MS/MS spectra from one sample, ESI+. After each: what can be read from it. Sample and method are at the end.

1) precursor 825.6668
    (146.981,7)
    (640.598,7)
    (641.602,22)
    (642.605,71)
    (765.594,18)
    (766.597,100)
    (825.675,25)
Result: A weak lead: SM 41:1;O2, C46H93N2O6P, [M+Na]+. What was isolated is the M+2 isotope of that ion. RT = 23.6 min

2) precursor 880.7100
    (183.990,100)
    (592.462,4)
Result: Ion formula probably C52H99NO7P+. Some main peaks are unassigned, so the spectrum may be mixed. RT = 24.1 min

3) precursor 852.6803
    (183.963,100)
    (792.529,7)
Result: Likely the lipid PC O-42:4 (C50H94NO7P, [M+H]+). This scan alone may not settle the call. RT = 23.7 min.
Annotated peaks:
183.963: C2H3NO7P+

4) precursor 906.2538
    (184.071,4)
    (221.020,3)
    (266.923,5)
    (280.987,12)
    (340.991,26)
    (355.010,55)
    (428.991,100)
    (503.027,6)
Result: Likely siloxane background ion. This scan alone may not settle the call. RT = 24.0 min

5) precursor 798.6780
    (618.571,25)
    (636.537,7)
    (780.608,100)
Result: Composition C47H92NO8+; not identified further. This scan alone may not settle the call. Some main peaks are unassigned, so the spectrum may be mixed. RT = 23.8 min

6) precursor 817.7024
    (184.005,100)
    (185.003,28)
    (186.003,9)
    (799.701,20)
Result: Ion formula probably C47H96N2O6P+. What was isolated is the M+2 isotope of that ion. RT = 23.9 min

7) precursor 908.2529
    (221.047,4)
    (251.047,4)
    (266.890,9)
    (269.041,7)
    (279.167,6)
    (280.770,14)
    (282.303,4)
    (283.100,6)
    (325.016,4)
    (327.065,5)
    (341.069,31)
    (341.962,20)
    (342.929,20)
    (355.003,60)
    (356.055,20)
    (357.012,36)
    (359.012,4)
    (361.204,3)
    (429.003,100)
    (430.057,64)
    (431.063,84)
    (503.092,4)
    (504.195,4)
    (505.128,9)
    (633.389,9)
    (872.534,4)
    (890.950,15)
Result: Likely siloxane background ion. This scan alone may not settle the call. RT = 24.0 min

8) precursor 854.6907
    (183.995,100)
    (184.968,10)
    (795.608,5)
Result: Ion formula probably C50H97NO7P+. This scan alone may not settle the call. RT = 23.8 min

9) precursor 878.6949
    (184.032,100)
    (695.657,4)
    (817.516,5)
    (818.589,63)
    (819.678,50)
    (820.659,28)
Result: Ion formula probably C52H97NO7P+. RT = 23.8 min

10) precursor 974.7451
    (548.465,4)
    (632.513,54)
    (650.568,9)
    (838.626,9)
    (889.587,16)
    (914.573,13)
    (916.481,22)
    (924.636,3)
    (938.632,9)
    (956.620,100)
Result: Composition C54H104NO13+; not identified further. This scan alone may not settle the call. Some main peaks are unassigned, so the spectrum may be mixed. RT = 23.8 min

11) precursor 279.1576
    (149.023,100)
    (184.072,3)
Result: C16H23O4+; most likely C16H22O4 as [M+H]+. No structure assigned. RT = 23.5 min.
Annotated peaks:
149.023: C8H5O3+
Candidates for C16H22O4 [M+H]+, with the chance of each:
Dibutyl phthalate, CCCCOC(=O)c1ccccc1C(=O)OCCCC: 0.27
Octyl hydrogen phthalate, CCCCCCCCOC(=O)c1ccccc1C(=O)O: 0.05
Diisobutyl phthalate, CC(C)COC(=O)c1ccccc1C(=O)OCC(C)C: 0.05
none of these: 0.63

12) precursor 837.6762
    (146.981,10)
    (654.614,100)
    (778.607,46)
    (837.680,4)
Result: Likely the lipid SM 42:1;O2 (C47H95N2O6P, [M+Na]+). RT = 24.1 min.
Annotated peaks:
146.981: C2H5NaO4P+
778.607: C44H86NNaO6P+ (loss of C3H9N)
837.680: C47H95N2NaO6P+ precursor

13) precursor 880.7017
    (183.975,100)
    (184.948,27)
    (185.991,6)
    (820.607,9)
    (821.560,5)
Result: Ion formula probably C52H97NO7P+. What was isolated is the M+2 isotope of that ion. RT = 23.7 min

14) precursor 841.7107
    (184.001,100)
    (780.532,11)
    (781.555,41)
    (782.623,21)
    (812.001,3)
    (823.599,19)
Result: Ion formula probably C49H98N2O6P+. This scan alone may not settle the call. RT = 24.0 min

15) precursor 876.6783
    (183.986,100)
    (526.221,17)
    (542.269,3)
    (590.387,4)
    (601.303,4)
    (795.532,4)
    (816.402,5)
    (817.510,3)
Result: Ion formula probably C52H95NO7P+. This scan alone may not settle the call. Some main peaks are unassigned, so the spectrum may be mixed. RT = 23.5 min

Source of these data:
Sample origin: Homo sapiens
Mass spectrometer: LTQ Velos ETD
Material: blood plasma
Method: LC-MS/MS lipidomics positive mode
Clinical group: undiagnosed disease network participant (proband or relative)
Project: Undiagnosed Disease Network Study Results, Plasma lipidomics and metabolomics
